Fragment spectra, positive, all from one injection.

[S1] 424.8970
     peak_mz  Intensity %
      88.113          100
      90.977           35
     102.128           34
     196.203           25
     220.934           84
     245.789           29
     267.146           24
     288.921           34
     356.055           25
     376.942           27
Likely inorganic or metal-containing ion. The spectrum may be mixed. Retention 22.5 min. Energy setting: 25.

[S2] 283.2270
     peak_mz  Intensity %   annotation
      81.070           55      C6H9+
      89.060          100
      95.956           26
      97.065           26 C6H9O+ (C11H22O2 lost)
     121.101           26 C9H13+ (C8H18O3 lost)
     126.078           25
     195.175           29 C13H23O+ (C4H8O2 lost)
     247.169           30
     265.181           32
     265.215           46
Ion formula probably C17H31O3+. The spectrum may be mixed. Retention 22.3 min. Energy setting: 25.
Ranked candidates for C17H30O3 [M+H]+: Listenolide, CCCCCCCCCCCC=C1C(=O)OC(C)C1O: 0.06 | 5-hydroxy-3,4-dimethyl-5-undecylfuran-2-one, CCCCCCCCCCCC1(O)OC(=O)C(C)=C1C: 0.04 | 3-[(E)-dodec-1-enyl]-4-hydroxy-5-methyloxolan-2-one, CCCCCCCCCCC=CC1C(=O)OC(C)C1O: 0.04 | none of these: 0.86

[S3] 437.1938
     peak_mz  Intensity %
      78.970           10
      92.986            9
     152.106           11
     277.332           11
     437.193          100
Ion formula probably C24H30NaO6+. Another ion of the same compound would help confirm this. Retention 22.4 min. Energy setting: 25.

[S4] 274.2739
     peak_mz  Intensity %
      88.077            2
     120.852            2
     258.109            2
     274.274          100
The ion is C16H36NO2+. Retention 22.6 min. Energy setting: 25.

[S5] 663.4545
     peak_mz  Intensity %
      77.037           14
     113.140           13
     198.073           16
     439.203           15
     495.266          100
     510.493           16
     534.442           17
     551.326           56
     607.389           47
The ion is C42H64O4P+. A better scan would help confirm this. Retention 22.4 min. Energy setting: 25.

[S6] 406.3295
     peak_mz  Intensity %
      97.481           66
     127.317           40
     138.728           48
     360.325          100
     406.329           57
Ion formula probably C23H45NNaO3+. A better scan would help confirm this. Retention 22.7 min. Energy setting: 25.

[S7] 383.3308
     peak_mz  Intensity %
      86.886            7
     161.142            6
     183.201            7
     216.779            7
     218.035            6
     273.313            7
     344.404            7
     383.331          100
Ion formula probably C27H43O+. A better scan would help confirm this. Retention 22.7 min. Energy setting: 25.

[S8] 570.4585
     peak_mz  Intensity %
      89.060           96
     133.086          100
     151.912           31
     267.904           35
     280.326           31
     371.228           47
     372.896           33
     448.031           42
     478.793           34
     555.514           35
Ion formula probably C29H64NO9+. A better scan would help confirm this. Some main peaks are unassigned, so the spectrum may be mixed. Retention 22.5 min. Energy setting: 25.

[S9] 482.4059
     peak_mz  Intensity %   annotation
      82.937           30
      89.060           63
     133.086          100
     219.117           28
     283.177           75 C12H27O7+ (C13H29N lost)
     317.782           29
[M+NH4]+ of C25H52O7; a weak lead is CCCCCCCCCCCCCOCCOCCOCCOCCOCCOCCO or something close to it. Likely class: Organooxygen compounds. Retention 22.4 min. Energy setting: 25.
Ranked candidates for C25H52O7 [M+NH4]+: CCCCCCCCCCCCCOCCOCCOCCOCCOCCOCCO: 0.30 | none of these: 0.70

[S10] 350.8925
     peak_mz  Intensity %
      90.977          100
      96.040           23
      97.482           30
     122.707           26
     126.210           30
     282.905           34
Likely inorganic or metal-containing ion. A better scan would help confirm this. Retention 22.5 min. Energy setting: 25.

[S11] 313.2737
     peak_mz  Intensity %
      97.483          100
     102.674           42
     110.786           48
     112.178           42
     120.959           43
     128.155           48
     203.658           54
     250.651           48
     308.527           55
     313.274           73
Ion formula probably C19H37O3+. A better scan would help confirm this. Some main peaks are unassigned, so the spectrum may be mixed. The spectrum may be mixed. Retention 22.7 min. Energy setting: 25.

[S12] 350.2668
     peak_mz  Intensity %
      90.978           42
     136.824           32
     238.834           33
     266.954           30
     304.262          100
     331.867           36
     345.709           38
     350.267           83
Ion formula probably C19H37NNaO3+. A better scan would help confirm this. Retention 22.4 min. Energy setting: 25.

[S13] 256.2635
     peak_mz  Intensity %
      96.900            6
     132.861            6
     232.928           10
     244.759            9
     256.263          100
Ion formula probably C16H34NO+. Retention 22.3 min. Energy setting: 25.

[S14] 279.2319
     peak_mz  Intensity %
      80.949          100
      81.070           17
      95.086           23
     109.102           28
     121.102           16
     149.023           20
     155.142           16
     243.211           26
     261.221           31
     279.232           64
The ion is C18H31O2+. A better scan would help confirm this. The spectrum may be mixed. Retention 22.5 min. Energy setting: 25.

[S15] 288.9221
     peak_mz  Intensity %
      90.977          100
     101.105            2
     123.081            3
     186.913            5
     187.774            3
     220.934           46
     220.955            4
Likely inorganic or metal-containing ion. A better scan would help confirm this. Retention 22.3 min. Energy setting: 25.

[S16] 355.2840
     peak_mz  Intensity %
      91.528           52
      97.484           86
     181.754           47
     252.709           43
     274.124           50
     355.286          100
Ion formula probably C21H39O4+. A better scan would help confirm this. Some main peaks are unassigned, so the spectrum may be mixed. Retention 22.7 min. Energy setting: 25.

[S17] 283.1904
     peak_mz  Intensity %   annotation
      81.071           60      C6H9+
      89.060          100
      95.086           39 C7H11+ (C9H16O4 lost)
     103.056           23
     118.874           31
     133.086           61
     247.166           27
     265.179           35
     265.217           29
Ion formula probably C16H27O4+. The spectrum may be mixed. Retention 22.4 min. Energy setting: 25.
Ranked candidates for C16H26O4 [M+H]+: 5,8-dihydroxy-16-methyl-1-oxacyclohexadeca-3,11-dien-2-one, CC1CCCC=CCCC(O)CCC(O)C=CC(=O)O1: 0.11 | none of these: 0.89

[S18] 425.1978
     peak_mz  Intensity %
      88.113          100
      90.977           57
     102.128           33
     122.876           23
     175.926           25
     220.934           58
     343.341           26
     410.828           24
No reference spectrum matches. Formula: undetermined. Low-mass fragments fit 102.128 C6H16N+, 88.113 C5H14N+. The spectrum may be mixed. Retention 22.6 min. Energy setting: 25.

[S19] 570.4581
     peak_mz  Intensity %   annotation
      89.060           81    C4H9O2+
      97.481           54
     133.086          100   C6H13O3+
     438.732           33
Likely formula C29H60O9 ([M+NH4]+, ion C29H64NO9+). A better scan would help confirm this. Retention 22.6 min. Energy setting: 25.
Ranked candidates for C29H60O9 [M+NH4]+: CCCCCCCCCCCCCOCCOCCOCCOCCOCCOCCOCCOCCO: 0.30 | CCCCCCCCCCCC(C)OCCOCCOCCOCCOCCOCCOCCOCCO: 0.04 | CC(C)CCCCCCCCCCOCCOCCOCCOCCOCCOCCOCCOCCO: 0.03 | none of these: 0.63

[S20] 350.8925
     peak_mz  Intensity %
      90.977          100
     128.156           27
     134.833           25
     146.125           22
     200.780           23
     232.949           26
Likely inorganic or metal-containing ion. Retention 22.6 min. Energy setting: 25.

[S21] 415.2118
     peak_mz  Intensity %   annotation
      76.660            3
      97.481            6
     106.131            3
     117.470            3
     119.086          100     C9H11+
     134.497            3
     148.540            3
     216.411            3
     240.855            4
     321.533            3
Ion formula probably C24H31O6+. Retention 22.5 min. Energy setting: 25.
Ranked candidates for C24H30O6 [M+H]+: Dimethyldibenzylidene sorbitol, Cc1ccc(C2OC3COC(c4ccc(C)c(C)c4)OC3C(C(O)CO)O2)cc1C: 0.25 | CCc1ccc(C2OC3COC(c4ccc(CC)cc4)OC3C(C(O)CO)O2)cc1: 0.05 | none of these: 0.70

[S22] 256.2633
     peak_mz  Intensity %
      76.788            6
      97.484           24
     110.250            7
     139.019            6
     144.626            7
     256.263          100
Ion formula probably C16H34NO+. Another ion of the same compound would help confirm this. Retention 22.6 min. Energy setting: 25.

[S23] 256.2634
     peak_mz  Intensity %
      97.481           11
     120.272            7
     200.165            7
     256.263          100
Ion formula probably C16H34NO+. Another ion of the same compound would help confirm this. Retention 22.4 min. Energy setting: 25.

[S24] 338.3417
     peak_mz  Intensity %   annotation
      88.113          100    C5H14N+
      94.461            8
      97.481           13
      97.486           10
     142.969            9
     151.298           10
     218.299            8
     338.342           26 C22H44NO+ precursor
Likely formula C22H43NO ([M+H]+, ion C22H44NO+). A better scan would help confirm this. The spectrum may be mixed. Retention 22.7 min. Energy setting: 25.
Ranked candidates for C22H43NO [M+H]+: N-pentylheptadec-9-enamide, CCCCCCCC=CCCCCCCCC(=O)NCCCCC: 0.36 | none of these: 0.64

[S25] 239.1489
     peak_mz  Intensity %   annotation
      89.060          100 C4H9O2+ (C6H14O4 lost)
     102.128           73
     133.086           34 C6H13O3+ (C4H10O3 lost)
     135.119           15
Tentatively pentaethylene glycol, OCCOCCOCCOCCOCCO (C10H22O6, [M+H]+). The spectrum may be mixed. Retention 22.7 min. Energy setting: 25.
Ranked candidates for C10H22O6 [M+H]+: pentaethylene glycol, OCCOCCOCCOCCOCCO: 0.67 | none of these: 0.33

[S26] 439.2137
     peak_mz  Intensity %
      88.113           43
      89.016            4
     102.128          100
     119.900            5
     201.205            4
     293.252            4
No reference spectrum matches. Formula: undetermined. Low-mass fragments fit 102.128 C6H16N+, 88.113 C5H14N+. Retention 22.3 min. Energy setting: 25.

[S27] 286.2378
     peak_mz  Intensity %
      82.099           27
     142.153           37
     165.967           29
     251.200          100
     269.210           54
Ion formula probably C16H32NO3+. Retention 22.4 min. Energy setting: 25.

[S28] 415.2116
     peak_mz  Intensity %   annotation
      93.643            4
      97.480            7
     119.086          100     C9H11+
     403.128            4
Ion formula probably C24H31O6+. A better scan would help confirm this. Retention 22.7 min. Energy setting: 25.
Ranked candidates: Schizandrin, COc1cc2c(c(OC)c1OC)-c1c(cc(OC)c(OC)c1OC)CC(C)(O)C(C)C2 as [M+H-H2O]+: 0.30 | Dimethyldibenzylidene sorbitol, Cc1ccc(C2OC3COC(c4ccc(C)c(C)c4)OC3C(C(O)CO)O2)cc1C as [M+H]+: 0.07 | CCc1ccc(C2OC3COC(c4ccc(CC)cc4)OC3C(C(O)CO)O2)cc1 as [M+H]+: 0.03 | none of these: 0.60

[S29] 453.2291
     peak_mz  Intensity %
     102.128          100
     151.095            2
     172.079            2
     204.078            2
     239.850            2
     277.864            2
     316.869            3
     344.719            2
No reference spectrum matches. Ranked ion formulas (unconfirmed): C28H29N4O2+ 0.18. Low-mass fragments fit 102.128 C6H16N+. Retention 22.5 min. Energy setting: 25.

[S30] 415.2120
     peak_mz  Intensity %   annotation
      97.483            7
     118.618            4
     119.086          100     C9H11+
     170.713            4
     185.292            4
     362.457            4
Ion formula probably C24H31O6+. A better scan would help confirm this. Retention 22.3 min. Energy setting: 25.
Ranked candidates: Schizandrin, COc1cc2c(c(OC)c1OC)-c1c(cc(OC)c(OC)c1OC)CC(C)(O)C(C)C2 as [M+H-H2O]+: 0.30 | Dimethyldibenzylidene sorbitol, Cc1ccc(C2OC3COC(c4ccc(C)c(C)c4)OC3C(C(O)CO)O2)cc1C as [M+H]+: 0.08 | CCc1ccc(C2OC3COC(c4ccc(CC)cc4)OC3C(C(O)CO)O2)cc1 as [M+H]+: 0.03 | none of these: 0.59

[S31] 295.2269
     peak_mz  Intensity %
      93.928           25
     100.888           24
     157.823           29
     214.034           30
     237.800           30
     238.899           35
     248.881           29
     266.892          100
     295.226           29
Ion formula probably C18H31O3+. A better scan would help confirm this. Some main peaks are unassigned, so the spectrum may be mixed. The spectrum may be mixed. Retention 22.5 min. Energy setting: 25.

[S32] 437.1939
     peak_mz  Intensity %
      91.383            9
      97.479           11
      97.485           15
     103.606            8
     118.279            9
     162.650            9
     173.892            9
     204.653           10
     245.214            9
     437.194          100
Ion formula probably C24H30NaO6+. Another ion of the same compound would help confirm this. Retention 22.7 min. Energy setting: 25.

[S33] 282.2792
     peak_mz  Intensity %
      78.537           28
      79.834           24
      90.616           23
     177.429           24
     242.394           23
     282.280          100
Ion formula probably C18H36NO+. A better scan would help confirm this. Some main peaks are unassigned, so the spectrum may be mixed. Retention 22.5 min. Energy setting: 25.

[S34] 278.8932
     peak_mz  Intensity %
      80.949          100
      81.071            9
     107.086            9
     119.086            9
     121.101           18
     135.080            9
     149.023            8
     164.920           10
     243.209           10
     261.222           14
Likely inorganic or metal-containing ion. A better scan would help confirm this. The spectrum may be mixed. Retention 22.5 min. Energy setting: 25.

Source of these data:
Organism or sample type: Homo sapiens
MS platform: Thermo Q Exactive Orbitrap
Run details: blank injection
Sample: strain: RCC4; extract: methanol-chloroform lipid extraction; method: positive ion mode; medium: DMEM with 10% fetal bovine serum; material: renal cancer cells; genotype: control shRNA (shNC)
Dataset: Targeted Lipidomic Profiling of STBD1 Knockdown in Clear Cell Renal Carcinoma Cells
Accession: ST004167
